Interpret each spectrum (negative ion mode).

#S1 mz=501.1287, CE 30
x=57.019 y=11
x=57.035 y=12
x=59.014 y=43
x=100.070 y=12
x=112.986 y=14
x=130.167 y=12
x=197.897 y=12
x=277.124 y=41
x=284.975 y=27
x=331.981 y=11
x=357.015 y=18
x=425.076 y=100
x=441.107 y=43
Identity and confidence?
Mass differences fit C2H4O2 to 441.107. The spectrum may be mixed. RT 243 s.

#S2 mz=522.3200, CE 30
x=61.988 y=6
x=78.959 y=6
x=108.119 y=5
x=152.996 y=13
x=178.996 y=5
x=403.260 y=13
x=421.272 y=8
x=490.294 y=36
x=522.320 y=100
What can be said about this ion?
Ion formula probably C25H49NO8P-. Confidence 0.69. RT 243 s.
Annotated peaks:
- 78.959 = O3P-
- 152.996 = C3H6O5P-
- 178.996 = CH8O8P-
- 421.272 = C21H42O6P- (C4H7NO2 lost)
- 490.294 = C24H45NO7P- (CH4O lost)
- 522.320 = C25H49NO8P- (precursor)

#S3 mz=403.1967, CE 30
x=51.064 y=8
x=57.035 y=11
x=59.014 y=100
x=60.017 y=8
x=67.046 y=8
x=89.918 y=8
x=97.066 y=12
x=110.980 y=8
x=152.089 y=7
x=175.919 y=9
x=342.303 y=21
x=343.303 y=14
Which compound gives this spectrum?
Ion formula C19H31O9-; adduct and structure open. This scan alone may not settle the call. Confidence 0.98. The spectrum may be mixed. RT 243 s.
Annotated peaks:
- 57.035 = C3H5O-
- 59.014 = C2H3O2-
- 97.066 = C6H9O-

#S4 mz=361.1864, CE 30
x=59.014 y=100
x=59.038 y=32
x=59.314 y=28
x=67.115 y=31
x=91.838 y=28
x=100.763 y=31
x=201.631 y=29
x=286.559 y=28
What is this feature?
Ion formula C17H29O8-; adduct and structure open. This scan alone may not settle the call. Some main peaks are unassigned, so the spectrum may be mixed. The spectrum may be mixed. RT 243 s.

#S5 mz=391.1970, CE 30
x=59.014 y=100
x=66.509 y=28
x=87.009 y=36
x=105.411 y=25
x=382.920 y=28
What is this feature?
Ion formula probably C18H31O9-. Confidence 0.53. RT 243 s.
Annotated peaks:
- 59.014 = C2H3O2-
- 87.009 = C3H3O3-

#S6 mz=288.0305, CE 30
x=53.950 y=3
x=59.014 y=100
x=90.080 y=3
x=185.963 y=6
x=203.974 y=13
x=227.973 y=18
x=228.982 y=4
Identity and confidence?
Ranked ion formulas (unconfirmed): C11H12Cl2N3O2-, score 0.16. The spectrum may be mixed. RT 243 s.

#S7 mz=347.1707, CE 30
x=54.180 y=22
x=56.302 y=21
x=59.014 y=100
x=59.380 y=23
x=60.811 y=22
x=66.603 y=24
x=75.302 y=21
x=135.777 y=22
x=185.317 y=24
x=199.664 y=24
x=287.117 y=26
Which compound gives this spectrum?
Ion formula C16H27O8-; adduct and structure open. Some main peaks are unassigned, so the spectrum may be mixed. RT 243 s.

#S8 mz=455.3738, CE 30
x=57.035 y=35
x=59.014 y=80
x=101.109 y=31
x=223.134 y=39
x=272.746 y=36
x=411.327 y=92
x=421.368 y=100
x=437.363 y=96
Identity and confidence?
Ion formula C27H51O5-; adduct and structure open. The spectrum may be mixed. RT 244 s.

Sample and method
Source: Caenorhabditis elegans
Mass spectrometer: Thermo Orbitrap ID-X Tribrid
Time: day 1 adult
Method: negative mode lipidomics, C18
Material: whole worms (day 1 adults)
Genotype: wild type
Medium: NGM plates with OP50, 51 mM NaCl
This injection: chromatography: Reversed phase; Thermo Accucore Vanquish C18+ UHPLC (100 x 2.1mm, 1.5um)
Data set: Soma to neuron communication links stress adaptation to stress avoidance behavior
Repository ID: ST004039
